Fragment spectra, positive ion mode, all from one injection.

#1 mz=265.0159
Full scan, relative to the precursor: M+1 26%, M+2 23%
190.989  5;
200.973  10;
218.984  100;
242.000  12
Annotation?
Likely metal adduct ion. Observed at 602 s. Collision energy 30.

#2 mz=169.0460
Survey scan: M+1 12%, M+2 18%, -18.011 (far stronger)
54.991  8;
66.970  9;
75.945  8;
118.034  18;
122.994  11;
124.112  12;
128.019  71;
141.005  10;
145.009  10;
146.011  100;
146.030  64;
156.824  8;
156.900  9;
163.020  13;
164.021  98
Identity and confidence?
Likely magnesium adduct ion: MgC5H9N2O3+. A better scan would help confirm this. Observed at 602 s. Collision energy 30.

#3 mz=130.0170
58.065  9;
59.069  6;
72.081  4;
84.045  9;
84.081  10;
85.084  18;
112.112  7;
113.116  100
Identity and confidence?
Unassigned. The spectrum may be mixed. Observed at 602 s. Collision energy 30.

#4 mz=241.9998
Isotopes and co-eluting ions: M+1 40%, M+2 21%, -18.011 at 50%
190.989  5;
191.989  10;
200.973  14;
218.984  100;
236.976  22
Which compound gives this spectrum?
Likely inorganic or metal-containing ion. Observed at 603 s. Collision energy 30.

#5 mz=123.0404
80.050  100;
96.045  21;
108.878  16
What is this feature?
Likely magnesium adduct ion: MgC4H7N2O+. A better scan would help confirm this. Observed at 603 s. Collision energy 30.

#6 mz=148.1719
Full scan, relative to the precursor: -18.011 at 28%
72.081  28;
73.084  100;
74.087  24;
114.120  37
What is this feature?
Ion formula probably C7H20N3+. What was isolated is the M+2 isotope of that ion. Observed at 603 s. Collision energy 30.

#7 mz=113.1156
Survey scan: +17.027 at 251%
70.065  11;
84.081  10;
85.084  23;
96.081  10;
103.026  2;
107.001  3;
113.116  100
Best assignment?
The ion is C7H14N+. What was isolated is the M+1 isotope of that ion. Observed at 603 s. Collision energy 30.

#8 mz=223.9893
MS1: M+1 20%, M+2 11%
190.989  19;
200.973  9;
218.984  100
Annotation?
Likely metal adduct ion. Observed at 603 s. Collision energy 30.

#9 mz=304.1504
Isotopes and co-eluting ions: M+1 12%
114.055  24 C5H8NO2+ (*CN1CCC1C(=O)O);
141.102  8 C7H13N2O+;
142.087  5 C7H12NO2+;
157.097  5 C7H13N2O2+;
185.092  100 C8H13N2O3+;
186.077  4 C8H12NO4+ (*C(CCN1CCC1C(=O)O)C(=O)O);
203.103  5 C8H15N2O4+;
214.119  5 C9H16N3O3+;
240.135  4 C11H18N3O3+;
286.140  60 C12H20N3O5+;
304.151  19 C12H22N3O6+ precursor
Best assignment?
Likely Nicotianamine, NC(CCNC(CCN1CCC1C(=O)O)C(=O)O)C(=O)O (C12H21N3O6, [M+H]+). Class: Carboxylic acids and derivatives. Observed at 604 s. Collision energy 30.
Ranked candidates for C12H21N3O6 [M+H]+: 0.76 Nicotianamine, NC(CCNC(CCN1CCC1C(=O)O)C(=O)O)C(=O)O; 0.24 none of these

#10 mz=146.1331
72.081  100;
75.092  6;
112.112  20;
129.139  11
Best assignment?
Not annotated. The spectrum may be mixed. Observed at 604 s. Collision energy 30.

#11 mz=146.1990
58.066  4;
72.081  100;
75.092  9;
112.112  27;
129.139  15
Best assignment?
No annotation. The spectrum may be mixed. Observed at 604 s. Collision energy 30.

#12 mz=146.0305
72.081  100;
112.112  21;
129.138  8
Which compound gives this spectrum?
Unassigned. The spectrum may be mixed. Observed at 604 s. Collision energy 30.

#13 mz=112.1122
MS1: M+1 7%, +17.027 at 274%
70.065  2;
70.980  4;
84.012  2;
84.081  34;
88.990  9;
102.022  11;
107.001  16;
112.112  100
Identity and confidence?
The ion is C7H14N+. May be an in-source fragment. Observed at 604 s. Collision energy 30.

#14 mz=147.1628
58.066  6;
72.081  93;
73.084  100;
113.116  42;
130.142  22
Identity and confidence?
Small ions: 58.066 C3H8N+. The spectrum may be mixed. Observed at 605 s. Collision energy 30.

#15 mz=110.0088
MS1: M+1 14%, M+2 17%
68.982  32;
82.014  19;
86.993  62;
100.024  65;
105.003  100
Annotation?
Likely magnesium adduct ion: MgC3H4NO2+. Observed at 605 s. Collision energy 30.

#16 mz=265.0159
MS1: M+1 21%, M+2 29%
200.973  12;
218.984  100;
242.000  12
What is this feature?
Likely metal adduct ion. Observed at 606 s. Collision energy 30.

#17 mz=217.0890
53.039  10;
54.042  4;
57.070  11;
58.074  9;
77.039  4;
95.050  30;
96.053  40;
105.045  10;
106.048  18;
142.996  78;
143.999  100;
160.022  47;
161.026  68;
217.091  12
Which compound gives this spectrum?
Likely magnesium adduct ion: MgC4H16N3O4Na+. Observed at 606 s. Collision energy 30.

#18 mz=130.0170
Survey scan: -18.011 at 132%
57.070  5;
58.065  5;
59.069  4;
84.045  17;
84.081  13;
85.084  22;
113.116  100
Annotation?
Unknown. Observed at 606 s. Collision energy 30.

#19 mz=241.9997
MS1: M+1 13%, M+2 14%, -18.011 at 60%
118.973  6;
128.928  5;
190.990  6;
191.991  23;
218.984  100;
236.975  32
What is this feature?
Likely inorganic or metal-containing ion. Observed at 606 s. Collision energy 30.

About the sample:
Source: Arabidopsis thaliana
Mass spectrometer: Thermo Q Exactive HF hybrid Orbitrap
Run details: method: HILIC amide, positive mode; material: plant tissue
Study: Arabidopsis Nit1 knockout metabolomics
Repository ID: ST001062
